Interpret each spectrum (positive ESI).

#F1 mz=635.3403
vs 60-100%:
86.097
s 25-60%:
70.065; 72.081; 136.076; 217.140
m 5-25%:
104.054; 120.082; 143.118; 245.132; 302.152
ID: Ion formula probably C30H47N6O9+. A better scan would help confirm this. Retention time: 2.6 min.
Annotated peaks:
70.065 = C4H8N+
72.081 = C4H10N+
86.097 = C5H12N+
136.076 = C8H10NO+
143.118 = C7H15N2O+
217.140 = C7H17N6O2+
245.132 = C19H17+

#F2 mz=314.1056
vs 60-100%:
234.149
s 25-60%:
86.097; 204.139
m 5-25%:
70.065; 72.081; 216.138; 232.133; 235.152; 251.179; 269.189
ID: Precursor loses SO3 to 234.149. By mass alone: 86.097 C5H12N+, 72.081 C4H10N+, 70.065 C4H8N+. Commonly read as 86.097 (leucine or isoleucine immonium), 70.065 (proline immonium), though other structures fit. Tentative formulas, best first: C14H20NO5S+, score 0.43. Retention time: 2.6 min.

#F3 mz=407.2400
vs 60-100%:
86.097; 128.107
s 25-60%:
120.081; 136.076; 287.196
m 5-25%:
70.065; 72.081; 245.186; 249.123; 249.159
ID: By mass alone: 120.081 C8H10N+, 86.097 C5H12N+, 72.081 C4H10N+, 70.065 C4H8N+. Commonly read as 120.081 (phenylalanine immonium), 86.097 (leucine or isoleucine immonium), though other structures fit. Retention time: 2.6 min.

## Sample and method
Organism or sample type: Mus musculus
Acquired on: Q Exactive
Sample: treatment: air (control); material: feces; health: healthy; genotype: Ldlr knockout; time: age 10.5 weeks; medium: high-fat diet; method: RPLC positive mode Q Exactive
Title: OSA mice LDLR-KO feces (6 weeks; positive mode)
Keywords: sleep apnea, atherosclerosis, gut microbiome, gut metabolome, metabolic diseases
